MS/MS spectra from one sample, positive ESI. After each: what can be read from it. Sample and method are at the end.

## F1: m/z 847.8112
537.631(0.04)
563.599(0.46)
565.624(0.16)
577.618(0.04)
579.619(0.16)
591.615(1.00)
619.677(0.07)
Tentative composition C55H107O5+. A better scan would help confirm this. Some main peaks are unassigned, so the spectrum may be mixed. Observed at 72.5 min.

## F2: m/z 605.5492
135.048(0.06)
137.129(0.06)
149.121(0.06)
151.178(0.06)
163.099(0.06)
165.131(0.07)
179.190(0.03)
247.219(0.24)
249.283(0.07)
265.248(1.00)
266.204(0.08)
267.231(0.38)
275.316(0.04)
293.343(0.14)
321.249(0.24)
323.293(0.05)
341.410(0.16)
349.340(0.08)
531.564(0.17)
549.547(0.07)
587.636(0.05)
Tentative composition C39H73O4+. Some main peaks are unassigned, so the spectrum may be mixed. Observed at 72.6 min.

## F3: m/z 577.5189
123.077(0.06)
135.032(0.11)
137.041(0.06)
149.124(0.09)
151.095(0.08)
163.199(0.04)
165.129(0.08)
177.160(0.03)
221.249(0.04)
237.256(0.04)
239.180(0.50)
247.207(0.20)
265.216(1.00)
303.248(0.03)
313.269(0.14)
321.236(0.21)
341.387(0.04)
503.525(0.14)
Tentative composition C37H69O4+. Observed at 72.5 min.
Peaks: 237.256 C17H33+; 239.180 C18H23+; 265.216 C17H29O2+

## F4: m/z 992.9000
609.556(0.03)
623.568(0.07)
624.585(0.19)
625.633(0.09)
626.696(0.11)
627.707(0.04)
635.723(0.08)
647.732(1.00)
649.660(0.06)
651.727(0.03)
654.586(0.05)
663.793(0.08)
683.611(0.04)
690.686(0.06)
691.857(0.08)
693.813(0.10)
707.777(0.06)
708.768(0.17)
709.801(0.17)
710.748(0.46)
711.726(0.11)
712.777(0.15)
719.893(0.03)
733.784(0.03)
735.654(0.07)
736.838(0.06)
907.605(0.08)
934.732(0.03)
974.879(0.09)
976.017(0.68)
Tentative composition C65H118NO5+. A better scan would help confirm this. Observed at 72.8 min.

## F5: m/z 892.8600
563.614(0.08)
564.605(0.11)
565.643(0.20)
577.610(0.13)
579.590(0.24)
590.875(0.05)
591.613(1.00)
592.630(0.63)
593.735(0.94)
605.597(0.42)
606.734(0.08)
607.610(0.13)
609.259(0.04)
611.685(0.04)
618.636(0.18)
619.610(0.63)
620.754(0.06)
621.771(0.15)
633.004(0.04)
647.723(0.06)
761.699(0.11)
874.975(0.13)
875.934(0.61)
Tentative composition C57H112NO5+. What was isolated is the M+2 isotope of that ion. Observed at 72.2 min.

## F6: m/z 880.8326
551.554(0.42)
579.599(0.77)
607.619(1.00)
Composition C55H110NO6+; not identified further. A better scan would help confirm this. Observed at 72.8 min.

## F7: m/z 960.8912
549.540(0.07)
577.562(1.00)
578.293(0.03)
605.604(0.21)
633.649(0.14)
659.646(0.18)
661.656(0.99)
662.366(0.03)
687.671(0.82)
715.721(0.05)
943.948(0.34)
Composition C61H118NO6+; not identified further. A better scan would help confirm this. Observed at 72.3 min.

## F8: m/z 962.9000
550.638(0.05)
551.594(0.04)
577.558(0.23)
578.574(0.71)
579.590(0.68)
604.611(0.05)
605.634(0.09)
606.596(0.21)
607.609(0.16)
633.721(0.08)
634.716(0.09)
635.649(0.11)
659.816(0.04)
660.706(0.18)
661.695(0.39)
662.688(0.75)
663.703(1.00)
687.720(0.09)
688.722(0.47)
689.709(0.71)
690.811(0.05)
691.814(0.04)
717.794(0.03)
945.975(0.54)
Tentative composition C61H118NO6+. What was isolated is the M+2 isotope of that ion. Observed at 72.4 min.

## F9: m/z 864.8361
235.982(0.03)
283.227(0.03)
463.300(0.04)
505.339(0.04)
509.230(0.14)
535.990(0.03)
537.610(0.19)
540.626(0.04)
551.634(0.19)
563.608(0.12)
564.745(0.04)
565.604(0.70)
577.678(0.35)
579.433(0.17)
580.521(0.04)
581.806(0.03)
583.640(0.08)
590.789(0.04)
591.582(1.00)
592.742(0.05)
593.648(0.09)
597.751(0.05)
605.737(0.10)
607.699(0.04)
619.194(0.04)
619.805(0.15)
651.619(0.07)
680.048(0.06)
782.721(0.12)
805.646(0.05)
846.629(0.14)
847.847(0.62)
Tentative composition C55H110NO5+. Observed at 72.3 min.

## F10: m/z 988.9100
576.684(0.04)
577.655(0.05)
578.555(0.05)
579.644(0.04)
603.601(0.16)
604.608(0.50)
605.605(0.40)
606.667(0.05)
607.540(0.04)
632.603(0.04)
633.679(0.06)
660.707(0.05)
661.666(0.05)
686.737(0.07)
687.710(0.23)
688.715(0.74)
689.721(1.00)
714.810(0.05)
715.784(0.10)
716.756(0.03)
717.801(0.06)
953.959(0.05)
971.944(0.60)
Tentative composition C63H120NO6+. What was isolated is the M+2 isotope of that ion. Observed at 72.4 min.

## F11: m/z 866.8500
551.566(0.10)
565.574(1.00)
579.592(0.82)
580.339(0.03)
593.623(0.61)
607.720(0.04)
Tentative composition C55H112NO5+. A better scan would help confirm this. Observed at 72.5 min.
Peaks: 593.623 C40H81O2+

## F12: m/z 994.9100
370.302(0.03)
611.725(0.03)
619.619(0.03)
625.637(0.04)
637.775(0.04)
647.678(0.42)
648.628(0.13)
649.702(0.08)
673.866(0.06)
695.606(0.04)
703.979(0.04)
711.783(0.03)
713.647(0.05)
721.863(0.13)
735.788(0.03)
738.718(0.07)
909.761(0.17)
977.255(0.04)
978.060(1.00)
Tentative composition C65H120NO5+. This ion alone may not settle the call. Some main peaks are unassigned, so the spectrum may be mixed. Observed at 72.8 min.

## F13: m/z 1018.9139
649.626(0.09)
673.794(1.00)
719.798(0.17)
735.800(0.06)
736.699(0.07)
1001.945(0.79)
Tentative composition C67H120NO5+. This ion alone may not settle the call. Observed at 72.3 min.

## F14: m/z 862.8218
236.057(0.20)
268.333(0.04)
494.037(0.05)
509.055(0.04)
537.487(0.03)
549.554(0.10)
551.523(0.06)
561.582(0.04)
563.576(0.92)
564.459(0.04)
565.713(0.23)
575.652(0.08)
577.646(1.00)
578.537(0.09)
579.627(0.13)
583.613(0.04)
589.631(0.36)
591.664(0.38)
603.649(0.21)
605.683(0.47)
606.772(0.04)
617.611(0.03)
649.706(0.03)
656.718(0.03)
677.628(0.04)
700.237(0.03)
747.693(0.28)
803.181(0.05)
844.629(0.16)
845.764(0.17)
Tentative composition C55H108NO5+. A better scan would help confirm this. Observed at 72.1 min.

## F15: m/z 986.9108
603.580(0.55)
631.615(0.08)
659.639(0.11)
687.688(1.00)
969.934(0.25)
Composition C63H120NO6+; not identified further. A better scan would help confirm this. Observed at 72.1 min.

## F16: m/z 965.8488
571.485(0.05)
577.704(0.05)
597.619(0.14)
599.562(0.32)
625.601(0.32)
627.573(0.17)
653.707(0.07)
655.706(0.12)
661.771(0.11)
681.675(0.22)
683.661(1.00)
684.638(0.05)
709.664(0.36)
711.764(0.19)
Composition C61H114NaO6+; not identified further. A better scan would help confirm this. Observed at 72.7 min.

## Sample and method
Sample origin: Homo sapiens
MS platform: LTQ Orbitrap Velos
Study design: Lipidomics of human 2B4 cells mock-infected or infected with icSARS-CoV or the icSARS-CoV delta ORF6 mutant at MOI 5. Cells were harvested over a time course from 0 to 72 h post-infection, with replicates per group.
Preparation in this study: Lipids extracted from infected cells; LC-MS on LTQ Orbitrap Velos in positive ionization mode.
This injection: material: cells; dose: MOI 5; method: lipidomics, positive ionization, LTQ Orbitrap Velos; strain: 2B4; time: 48 h post-infection; treatment: icSARS-CoV infection
Data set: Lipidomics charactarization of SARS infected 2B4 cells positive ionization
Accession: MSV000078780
